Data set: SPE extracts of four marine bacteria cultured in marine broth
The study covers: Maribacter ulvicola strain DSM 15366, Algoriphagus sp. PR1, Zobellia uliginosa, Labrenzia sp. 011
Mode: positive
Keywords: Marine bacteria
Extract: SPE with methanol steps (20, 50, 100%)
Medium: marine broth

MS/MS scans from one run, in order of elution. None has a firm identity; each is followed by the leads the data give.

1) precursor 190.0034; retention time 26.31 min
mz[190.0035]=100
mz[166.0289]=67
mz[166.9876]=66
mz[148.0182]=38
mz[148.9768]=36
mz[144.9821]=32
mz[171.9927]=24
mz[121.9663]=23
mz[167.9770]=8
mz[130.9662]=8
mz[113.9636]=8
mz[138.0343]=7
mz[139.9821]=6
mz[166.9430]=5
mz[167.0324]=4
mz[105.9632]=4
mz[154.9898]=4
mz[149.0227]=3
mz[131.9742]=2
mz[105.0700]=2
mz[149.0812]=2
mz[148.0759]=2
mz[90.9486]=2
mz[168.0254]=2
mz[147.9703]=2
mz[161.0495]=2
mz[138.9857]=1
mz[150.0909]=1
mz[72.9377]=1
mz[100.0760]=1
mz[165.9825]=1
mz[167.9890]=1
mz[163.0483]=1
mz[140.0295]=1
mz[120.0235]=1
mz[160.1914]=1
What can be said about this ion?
Reads as inorganic or metal-containing ion.

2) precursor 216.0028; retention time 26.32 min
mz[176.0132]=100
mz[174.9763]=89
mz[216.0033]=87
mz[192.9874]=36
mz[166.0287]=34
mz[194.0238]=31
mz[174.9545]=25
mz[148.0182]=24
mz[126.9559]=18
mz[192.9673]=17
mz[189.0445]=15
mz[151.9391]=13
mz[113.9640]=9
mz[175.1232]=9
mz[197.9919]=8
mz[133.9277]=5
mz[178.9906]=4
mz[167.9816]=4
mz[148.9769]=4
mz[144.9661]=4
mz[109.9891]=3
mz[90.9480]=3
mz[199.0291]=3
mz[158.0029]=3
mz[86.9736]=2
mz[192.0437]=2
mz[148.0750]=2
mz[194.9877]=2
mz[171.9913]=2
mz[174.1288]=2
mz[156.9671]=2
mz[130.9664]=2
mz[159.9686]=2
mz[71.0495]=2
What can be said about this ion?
Reads as inorganic or metal-containing ion.

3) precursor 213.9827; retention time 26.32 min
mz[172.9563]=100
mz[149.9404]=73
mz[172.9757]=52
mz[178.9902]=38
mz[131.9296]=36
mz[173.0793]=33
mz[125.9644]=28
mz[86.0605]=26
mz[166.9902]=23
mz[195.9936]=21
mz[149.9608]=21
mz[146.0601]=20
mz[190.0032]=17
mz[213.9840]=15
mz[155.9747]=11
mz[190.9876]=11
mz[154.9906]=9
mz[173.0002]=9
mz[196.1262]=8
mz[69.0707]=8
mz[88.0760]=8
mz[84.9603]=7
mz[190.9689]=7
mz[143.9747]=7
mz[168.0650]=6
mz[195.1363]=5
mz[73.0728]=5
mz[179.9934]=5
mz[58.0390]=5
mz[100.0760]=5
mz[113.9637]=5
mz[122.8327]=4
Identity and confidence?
Reads as inorganic or metal-containing ion. This scan alone may not settle the call.

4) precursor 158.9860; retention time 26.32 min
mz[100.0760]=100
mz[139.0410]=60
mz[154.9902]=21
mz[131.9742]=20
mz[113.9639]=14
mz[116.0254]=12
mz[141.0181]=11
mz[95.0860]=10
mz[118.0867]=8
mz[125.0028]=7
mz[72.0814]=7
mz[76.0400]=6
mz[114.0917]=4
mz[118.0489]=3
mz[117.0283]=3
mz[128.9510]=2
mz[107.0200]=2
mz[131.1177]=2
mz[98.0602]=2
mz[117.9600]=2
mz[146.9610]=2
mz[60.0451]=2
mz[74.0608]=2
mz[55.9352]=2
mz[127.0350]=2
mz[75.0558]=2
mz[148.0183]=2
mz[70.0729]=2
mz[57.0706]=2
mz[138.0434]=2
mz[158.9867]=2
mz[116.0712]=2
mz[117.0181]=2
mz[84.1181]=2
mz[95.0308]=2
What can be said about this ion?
Precursor loses HCN to 131.9742, CH3NO to 113.9639.

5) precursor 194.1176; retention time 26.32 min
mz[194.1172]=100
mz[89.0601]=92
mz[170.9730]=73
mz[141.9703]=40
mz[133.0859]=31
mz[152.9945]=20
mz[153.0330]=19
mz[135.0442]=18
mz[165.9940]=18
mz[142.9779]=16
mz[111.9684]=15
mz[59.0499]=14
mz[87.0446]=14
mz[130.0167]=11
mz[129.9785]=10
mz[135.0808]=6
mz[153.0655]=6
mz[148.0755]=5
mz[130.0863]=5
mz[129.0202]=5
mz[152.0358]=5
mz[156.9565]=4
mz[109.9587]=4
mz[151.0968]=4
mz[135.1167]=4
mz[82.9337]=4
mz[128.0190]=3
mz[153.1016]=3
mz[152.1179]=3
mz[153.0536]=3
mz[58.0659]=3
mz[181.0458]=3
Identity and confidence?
Composition C11H16NO2+; not identified further.

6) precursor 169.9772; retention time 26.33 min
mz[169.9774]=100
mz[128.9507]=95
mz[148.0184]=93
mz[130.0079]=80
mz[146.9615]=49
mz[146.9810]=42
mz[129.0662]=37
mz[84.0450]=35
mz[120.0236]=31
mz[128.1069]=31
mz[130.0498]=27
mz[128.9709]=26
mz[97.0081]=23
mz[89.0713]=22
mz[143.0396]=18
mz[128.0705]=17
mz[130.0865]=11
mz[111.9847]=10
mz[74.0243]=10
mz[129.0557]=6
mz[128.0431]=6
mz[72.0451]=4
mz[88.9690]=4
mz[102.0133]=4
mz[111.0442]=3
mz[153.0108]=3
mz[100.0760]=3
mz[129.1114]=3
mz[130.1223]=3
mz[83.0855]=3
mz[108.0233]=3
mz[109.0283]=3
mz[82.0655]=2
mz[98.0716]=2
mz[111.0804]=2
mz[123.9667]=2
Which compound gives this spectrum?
Fragments with one fitting formula: 74.0243 C2H4NO2+.

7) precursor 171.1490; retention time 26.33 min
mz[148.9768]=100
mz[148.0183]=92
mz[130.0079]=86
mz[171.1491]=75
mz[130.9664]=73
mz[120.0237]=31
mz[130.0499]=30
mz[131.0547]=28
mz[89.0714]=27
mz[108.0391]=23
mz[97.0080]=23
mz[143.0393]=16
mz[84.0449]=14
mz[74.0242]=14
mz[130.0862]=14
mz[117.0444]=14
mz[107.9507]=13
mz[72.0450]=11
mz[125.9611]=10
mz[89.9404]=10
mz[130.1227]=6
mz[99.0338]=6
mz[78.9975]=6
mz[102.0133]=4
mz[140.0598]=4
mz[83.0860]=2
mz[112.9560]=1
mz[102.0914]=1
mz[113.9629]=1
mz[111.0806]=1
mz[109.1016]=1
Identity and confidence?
Tentative composition C9H19N2O+. The call may need more than this one scan. Some main peaks are unassigned, so the spectrum may be mixed.

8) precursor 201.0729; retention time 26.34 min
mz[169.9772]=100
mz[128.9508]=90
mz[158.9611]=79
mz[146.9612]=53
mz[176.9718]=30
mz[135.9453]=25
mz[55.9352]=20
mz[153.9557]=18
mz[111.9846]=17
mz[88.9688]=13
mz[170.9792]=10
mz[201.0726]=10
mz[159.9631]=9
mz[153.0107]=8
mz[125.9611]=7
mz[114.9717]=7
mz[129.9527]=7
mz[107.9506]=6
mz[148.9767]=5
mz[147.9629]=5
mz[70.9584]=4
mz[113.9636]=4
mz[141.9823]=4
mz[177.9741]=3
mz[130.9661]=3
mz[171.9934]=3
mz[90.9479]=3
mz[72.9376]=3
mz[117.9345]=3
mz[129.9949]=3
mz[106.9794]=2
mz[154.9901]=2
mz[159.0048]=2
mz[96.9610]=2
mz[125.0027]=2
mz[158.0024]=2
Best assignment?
Reads as inorganic or metal-containing ion.

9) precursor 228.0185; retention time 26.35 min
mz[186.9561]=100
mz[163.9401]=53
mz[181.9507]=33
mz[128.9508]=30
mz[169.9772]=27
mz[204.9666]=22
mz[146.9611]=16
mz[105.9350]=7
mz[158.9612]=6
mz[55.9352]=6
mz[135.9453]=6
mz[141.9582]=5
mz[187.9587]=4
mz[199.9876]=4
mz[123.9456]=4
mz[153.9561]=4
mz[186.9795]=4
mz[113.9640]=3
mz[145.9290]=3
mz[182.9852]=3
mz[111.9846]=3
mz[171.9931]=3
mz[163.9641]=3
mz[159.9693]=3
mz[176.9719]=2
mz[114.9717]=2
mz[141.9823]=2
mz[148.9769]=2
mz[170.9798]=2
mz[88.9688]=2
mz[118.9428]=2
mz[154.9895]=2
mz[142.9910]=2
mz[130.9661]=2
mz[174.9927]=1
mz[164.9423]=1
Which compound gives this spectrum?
Reads as inorganic or metal-containing ion.

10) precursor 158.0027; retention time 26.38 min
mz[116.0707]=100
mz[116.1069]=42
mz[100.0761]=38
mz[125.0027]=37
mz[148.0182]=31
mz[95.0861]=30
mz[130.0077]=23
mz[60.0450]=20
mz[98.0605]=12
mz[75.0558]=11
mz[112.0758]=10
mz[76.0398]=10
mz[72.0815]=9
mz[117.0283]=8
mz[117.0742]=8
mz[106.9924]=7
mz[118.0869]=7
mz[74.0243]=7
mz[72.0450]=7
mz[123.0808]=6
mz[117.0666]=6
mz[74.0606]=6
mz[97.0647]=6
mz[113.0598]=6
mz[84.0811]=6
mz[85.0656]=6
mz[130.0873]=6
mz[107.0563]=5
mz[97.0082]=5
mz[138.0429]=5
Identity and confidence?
Precursor loses CO to 130.0077.

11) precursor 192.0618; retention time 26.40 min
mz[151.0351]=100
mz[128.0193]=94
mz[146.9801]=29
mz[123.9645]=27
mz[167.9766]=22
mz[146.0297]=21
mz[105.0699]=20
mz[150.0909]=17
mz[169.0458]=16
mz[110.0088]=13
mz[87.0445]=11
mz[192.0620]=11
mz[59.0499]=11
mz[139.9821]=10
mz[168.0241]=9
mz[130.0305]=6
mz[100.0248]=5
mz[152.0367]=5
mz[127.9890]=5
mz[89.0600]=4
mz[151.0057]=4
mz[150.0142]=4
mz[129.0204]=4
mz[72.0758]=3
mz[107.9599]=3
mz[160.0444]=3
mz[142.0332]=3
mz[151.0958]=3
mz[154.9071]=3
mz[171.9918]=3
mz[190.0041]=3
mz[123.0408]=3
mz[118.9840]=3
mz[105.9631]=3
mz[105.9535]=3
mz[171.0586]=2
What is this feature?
Fragments with one fitting formula: 87.0445 C4H7O2+.

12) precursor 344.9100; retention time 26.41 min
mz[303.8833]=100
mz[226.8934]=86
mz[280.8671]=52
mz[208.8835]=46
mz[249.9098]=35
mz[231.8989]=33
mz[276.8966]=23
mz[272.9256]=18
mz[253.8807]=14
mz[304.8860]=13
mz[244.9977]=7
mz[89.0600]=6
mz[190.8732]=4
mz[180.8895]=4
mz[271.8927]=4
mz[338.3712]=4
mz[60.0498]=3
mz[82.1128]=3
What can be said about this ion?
Reads as inorganic or metal-containing ion.

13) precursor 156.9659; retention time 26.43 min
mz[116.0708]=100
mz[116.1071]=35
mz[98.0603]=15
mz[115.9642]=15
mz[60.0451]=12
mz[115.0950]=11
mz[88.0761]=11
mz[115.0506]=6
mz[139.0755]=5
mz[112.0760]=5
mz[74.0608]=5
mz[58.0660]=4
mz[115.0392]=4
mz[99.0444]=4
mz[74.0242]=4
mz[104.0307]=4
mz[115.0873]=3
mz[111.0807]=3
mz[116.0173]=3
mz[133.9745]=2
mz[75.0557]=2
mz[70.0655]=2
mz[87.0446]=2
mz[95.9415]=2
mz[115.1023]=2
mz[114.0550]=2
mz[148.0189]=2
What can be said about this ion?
Not annotated.

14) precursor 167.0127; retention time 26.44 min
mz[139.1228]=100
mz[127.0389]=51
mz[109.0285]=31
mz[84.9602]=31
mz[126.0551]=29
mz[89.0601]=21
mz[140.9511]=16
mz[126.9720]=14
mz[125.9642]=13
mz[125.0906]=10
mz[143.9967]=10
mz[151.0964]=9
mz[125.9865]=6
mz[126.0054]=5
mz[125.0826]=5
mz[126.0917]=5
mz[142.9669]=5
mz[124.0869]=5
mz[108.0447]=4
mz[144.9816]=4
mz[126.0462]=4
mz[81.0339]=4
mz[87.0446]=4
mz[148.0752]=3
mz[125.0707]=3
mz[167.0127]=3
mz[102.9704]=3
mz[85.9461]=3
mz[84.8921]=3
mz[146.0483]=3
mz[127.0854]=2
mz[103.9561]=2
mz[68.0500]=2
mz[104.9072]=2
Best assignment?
Unassigned.

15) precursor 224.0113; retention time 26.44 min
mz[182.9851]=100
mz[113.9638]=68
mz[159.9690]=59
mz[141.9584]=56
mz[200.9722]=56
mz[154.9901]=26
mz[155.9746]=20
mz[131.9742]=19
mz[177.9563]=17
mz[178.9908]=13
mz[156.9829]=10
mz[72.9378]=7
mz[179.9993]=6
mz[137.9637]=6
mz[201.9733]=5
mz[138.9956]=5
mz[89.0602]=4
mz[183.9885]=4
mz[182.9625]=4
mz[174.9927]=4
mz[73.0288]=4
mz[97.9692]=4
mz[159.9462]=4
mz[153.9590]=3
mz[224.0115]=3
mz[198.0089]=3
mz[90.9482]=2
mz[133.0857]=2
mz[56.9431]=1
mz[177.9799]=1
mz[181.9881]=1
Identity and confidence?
Reads as inorganic or metal-containing ion.

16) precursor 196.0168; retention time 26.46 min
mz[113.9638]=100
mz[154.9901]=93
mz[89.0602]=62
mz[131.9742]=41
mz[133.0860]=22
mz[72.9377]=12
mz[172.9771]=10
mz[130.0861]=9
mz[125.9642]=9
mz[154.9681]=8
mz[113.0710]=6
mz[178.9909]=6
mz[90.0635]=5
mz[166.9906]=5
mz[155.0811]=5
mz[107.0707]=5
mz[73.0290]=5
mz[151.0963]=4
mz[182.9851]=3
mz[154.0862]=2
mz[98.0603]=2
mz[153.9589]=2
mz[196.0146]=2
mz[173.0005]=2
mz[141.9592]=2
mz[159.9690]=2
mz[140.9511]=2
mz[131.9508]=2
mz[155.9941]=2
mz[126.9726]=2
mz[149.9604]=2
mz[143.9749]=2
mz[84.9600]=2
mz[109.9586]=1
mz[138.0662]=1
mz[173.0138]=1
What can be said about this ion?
Probably not a sample metabolite as such: iron adduct ion, FeC6H10N3O+.
